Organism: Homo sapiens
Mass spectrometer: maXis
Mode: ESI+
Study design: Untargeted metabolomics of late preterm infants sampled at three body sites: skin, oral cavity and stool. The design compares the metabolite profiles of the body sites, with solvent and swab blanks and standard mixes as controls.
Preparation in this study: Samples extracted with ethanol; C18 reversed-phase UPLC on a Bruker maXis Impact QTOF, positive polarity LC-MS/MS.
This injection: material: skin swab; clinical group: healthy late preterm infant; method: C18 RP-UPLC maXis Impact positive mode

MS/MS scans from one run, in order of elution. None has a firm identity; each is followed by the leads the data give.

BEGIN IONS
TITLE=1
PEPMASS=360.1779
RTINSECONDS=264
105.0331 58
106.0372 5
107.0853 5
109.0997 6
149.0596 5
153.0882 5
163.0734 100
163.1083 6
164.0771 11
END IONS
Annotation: Ion formula probably C20H26NO5+. This ion alone may not settle the call. Much of the strong signal is not assigned to this ion.

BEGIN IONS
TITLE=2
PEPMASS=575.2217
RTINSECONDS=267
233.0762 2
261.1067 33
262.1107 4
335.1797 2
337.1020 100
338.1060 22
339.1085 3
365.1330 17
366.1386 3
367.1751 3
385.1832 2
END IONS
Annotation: Ion formula probably C31H36NaO9+. (p = 0.60).
Fragment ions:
m/z 337.1020 C18H18NaO5+
m/z 365.1330 C20H22NaO5+

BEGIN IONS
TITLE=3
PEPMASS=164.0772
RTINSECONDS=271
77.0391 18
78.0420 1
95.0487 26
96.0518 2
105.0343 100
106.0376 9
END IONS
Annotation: The ion is C10H11O2+. The selected precursor is its M+1 isotope peak. (p = 0.93)

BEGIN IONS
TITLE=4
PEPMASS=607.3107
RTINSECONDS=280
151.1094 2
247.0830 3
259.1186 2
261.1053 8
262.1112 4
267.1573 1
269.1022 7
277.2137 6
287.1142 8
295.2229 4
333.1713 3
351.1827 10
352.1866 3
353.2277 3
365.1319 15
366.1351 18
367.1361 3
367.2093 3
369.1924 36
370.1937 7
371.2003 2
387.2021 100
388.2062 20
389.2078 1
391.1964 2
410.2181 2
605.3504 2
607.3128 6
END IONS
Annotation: Likely formula C33H42N4O7 ([M+H]+, ion C33H43N4O7+). A better scan would help confirm this. (p = 0.70).
Fragment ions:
m/z 261.1053 C17H13N2O+
m/z 295.2229 C13H31N2O5+
m/z 365.1319 C17H21N2O7+
m/z 366.1351 C21H20NO5+
m/z 387.2021 C20H27N4O4+
m/z 607.3128 C33H43N4O7+ precursor

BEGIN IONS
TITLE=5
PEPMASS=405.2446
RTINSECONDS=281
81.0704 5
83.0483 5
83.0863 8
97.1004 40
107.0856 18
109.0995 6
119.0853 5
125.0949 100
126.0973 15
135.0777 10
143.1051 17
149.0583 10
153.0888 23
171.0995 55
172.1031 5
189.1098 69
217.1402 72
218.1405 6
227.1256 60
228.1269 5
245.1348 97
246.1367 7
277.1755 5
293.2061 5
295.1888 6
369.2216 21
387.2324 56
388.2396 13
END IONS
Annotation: The ion is C20H37O8+. A better scan would help confirm this. Much of the strong signal is not assigned to this ion.

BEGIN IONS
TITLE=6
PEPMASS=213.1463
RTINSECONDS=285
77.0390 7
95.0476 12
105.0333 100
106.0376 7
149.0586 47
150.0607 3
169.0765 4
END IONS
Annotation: Ion formula probably C12H21O3+. A better scan would help confirm this. (p = 0.83).
Fragment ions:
m/z 77.0390 C6H5+
m/z 95.0476 C6H7O+
m/z 105.0333 C7H5O+

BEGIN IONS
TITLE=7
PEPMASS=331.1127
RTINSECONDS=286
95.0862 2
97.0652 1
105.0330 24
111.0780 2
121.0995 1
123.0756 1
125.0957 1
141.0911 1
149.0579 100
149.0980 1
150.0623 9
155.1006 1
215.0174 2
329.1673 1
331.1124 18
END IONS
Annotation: Likely formula C16H20O6 ([M+Na]+, ion C16H20NaO6+). (p = 0.84).
Fragment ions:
m/z 149.0579 C7H10NaO2+
m/z 331.1124 C16H20NaO6+ precursor
Candidates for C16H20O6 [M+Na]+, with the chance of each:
2-[2-(2-prop-2-enoyloxyethoxy)ethoxy]ethyl benzoate, C=CC(=O)OCCOCCOCCOC(=O)c1ccccc1: 9%
CCOC(=O)CC1(C2(c3ccccc3)OCCO2)OCCO1: 8%
other: 83%

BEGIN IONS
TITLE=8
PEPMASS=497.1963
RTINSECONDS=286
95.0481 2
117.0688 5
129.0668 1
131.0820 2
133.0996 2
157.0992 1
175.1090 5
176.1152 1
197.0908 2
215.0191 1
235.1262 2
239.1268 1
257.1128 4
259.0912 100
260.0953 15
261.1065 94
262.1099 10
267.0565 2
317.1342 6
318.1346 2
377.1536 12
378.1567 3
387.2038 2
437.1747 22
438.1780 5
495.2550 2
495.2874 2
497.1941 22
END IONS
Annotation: The ion is C22H34NaO11+. A better scan would help confirm this. Much of the strong signal is not assigned to this ion.

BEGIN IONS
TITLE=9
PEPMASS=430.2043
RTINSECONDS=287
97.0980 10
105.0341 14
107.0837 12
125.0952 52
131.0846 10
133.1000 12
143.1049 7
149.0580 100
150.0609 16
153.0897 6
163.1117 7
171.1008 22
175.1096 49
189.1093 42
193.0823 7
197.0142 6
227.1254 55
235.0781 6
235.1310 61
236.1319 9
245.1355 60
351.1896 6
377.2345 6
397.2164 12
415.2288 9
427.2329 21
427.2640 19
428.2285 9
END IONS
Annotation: The ion is C20H32NO9+. A better scan would help confirm this. Much of the strong signal is not assigned to this ion.

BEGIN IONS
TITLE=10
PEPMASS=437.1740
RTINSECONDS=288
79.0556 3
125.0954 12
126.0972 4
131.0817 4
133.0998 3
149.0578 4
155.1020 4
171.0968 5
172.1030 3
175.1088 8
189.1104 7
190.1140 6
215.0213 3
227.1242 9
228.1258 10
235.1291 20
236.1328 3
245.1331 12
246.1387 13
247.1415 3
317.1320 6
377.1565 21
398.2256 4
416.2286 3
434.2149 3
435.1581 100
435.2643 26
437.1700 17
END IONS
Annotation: Ion formula probably C20H30NaO9+. A better scan would help confirm this. Much of the strong signal is not assigned to this ion.

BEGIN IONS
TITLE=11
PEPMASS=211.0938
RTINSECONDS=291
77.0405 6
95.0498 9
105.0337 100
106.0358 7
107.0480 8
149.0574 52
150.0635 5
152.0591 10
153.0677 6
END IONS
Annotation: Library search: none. No formula scored well.

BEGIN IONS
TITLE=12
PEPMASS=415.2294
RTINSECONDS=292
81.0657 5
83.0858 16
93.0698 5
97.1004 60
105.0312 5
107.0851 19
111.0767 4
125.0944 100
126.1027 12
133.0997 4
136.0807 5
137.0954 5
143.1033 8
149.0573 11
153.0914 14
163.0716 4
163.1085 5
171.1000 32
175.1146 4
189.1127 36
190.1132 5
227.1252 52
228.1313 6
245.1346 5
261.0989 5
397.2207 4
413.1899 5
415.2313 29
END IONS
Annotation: The ion is C21H35O8+. (p = 0.96).
Fragment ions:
m/z 83.0858 C6H11+
m/z 93.0698 C7H9+
m/z 97.1004 C7H13+
m/z 107.0851 C8H11+
m/z 133.0997 C10H13+
m/z 137.0954 C9H13O+
m/z 153.0914 C9H13O2+
m/z 171.1000 C9H15O3+
m/z 189.1127 C9H17O4+
m/z 261.0989 C11H17O7+
m/z 397.2207 C21H33O7+
m/z 415.2313 C21H35O8+ precursor

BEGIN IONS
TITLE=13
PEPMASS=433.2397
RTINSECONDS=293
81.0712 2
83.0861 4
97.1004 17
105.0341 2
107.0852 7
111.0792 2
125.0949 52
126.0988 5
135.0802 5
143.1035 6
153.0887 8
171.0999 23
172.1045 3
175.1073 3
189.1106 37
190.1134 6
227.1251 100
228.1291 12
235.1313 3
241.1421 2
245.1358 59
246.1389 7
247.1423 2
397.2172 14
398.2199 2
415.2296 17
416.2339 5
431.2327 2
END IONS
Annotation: Ion formula probably C21H37O9+. A better scan would help confirm this. Much of the strong signal is not assigned to this ion.

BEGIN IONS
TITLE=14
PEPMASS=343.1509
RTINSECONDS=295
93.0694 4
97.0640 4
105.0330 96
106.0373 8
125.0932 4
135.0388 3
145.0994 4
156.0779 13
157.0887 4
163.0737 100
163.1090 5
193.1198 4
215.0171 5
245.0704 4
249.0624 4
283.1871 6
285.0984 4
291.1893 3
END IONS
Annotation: Tentatively Di(propylene glycol) dibenzoate, CC(COCC(C)OC(=O)c1ccccc1)OC(=O)c1ccccc1 or a related isomer (C20H22O5, [M+H]+). A better scan would help confirm this. (p = 0.60).
Fragment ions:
m/z 97.0640 C6H9O+
m/z 105.0330 C7H5O+
m/z 163.0737 C10H11O2+
Candidates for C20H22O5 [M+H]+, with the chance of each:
Di(propylene glycol) dibenzoate, CC(COCC(C)OC(=O)c1ccccc1)OC(=O)c1ccccc1: 33%
2-(2-benzoyloxypropoxy)propyl benzoate, CC(COC(=O)c1ccccc1)OCC(C)OC(=O)c1ccccc1: 17%
3-(3-benzoyloxypropoxy)propyl benzoate, O=C(OCCCOCCCOC(=O)c1ccccc1)c1ccccc1: 8%
3-(2-benzoyloxypropoxy)propyl benzoate, CC(COCCCOC(=O)c1ccccc1)OC(=O)c1ccccc1: 3%
other: 39%

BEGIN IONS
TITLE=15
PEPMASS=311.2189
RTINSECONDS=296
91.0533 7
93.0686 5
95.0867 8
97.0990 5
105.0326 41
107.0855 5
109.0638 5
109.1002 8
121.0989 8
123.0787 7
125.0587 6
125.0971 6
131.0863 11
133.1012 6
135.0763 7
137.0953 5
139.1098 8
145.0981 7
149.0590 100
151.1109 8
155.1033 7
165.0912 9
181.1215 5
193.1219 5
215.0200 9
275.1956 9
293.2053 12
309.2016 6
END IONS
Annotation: Likely formula C18H30O4 ([M+H]+, ion C18H31O4+). (p = 0.72).
Fragment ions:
m/z 91.0533 C7H7+
m/z 93.0686 C7H9+
m/z 95.0867 C7H11+
m/z 105.0326 C7H5O+
m/z 107.0855 C8H11+
m/z 109.0638 C7H9O+
m/z 109.1002 C8H13+
m/z 125.0587 C7H9O2+
m/z 125.0971 C8H13O+
m/z 131.0863 C10H11+
m/z 133.1012 C10H13+
m/z 137.0953 C9H13O+
m/z 149.0590 C9H9O2+
m/z 151.1109 C10H15O+
m/z 165.0912 C10H13O2+
m/z 181.1215 C11H17O2+
m/z 193.1219 C12H17O2+

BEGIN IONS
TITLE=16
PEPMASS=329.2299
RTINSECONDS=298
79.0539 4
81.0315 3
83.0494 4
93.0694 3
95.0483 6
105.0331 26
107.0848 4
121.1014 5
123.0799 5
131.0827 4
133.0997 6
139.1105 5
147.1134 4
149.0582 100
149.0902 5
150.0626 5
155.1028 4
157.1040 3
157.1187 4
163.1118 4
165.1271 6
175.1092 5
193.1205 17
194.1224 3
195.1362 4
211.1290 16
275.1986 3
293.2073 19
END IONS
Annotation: Likely formula C18H32O5 ([M+H]+, ion C18H33O5+). (p = 0.81).
Fragment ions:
m/z 83.0494 C5H7O+
m/z 95.0483 C6H7O+
m/z 105.0331 C7H5O+
m/z 121.1014 C9H13+
m/z 123.0799 C8H11O+
m/z 133.0997 C10H13+
m/z 139.1105 C9H15O+
m/z 149.0582 C9H9O2+
m/z 165.1271 C11H17O+

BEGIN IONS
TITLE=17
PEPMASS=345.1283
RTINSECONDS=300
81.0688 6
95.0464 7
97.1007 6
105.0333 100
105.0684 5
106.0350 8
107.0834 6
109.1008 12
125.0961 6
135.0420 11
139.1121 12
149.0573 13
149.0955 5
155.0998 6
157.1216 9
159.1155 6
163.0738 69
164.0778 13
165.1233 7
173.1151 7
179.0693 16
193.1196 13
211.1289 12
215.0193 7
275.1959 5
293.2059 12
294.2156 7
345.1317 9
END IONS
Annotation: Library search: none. Ranked ion formulas (unconfirmed): C14H21N2O8+ (score 0.26, explains 84%); C12H22N2NaO8+ (score 0.17, explains 84%). Low-mass fragments fit 97.1007 C7H13+.

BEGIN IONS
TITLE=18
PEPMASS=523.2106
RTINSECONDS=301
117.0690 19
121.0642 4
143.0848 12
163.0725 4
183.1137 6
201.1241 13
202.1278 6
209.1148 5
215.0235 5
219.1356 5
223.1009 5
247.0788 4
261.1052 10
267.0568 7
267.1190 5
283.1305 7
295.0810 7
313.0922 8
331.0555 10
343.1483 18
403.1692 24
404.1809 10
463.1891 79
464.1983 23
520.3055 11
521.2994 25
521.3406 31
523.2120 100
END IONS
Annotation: Likely formula C24H36O11 ([M+Na]+, ion C24H36NaO11+).

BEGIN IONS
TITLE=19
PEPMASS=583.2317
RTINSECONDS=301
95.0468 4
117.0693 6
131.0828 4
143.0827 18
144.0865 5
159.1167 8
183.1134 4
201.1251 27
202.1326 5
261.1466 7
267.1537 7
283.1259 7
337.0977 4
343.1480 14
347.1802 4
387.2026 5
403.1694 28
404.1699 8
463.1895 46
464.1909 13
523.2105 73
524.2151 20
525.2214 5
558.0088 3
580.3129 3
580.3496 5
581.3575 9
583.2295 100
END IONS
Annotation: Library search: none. No formula scored well. Precursor loses C2H4O2 to 523.2105, C6H12O6 to 403.1694.
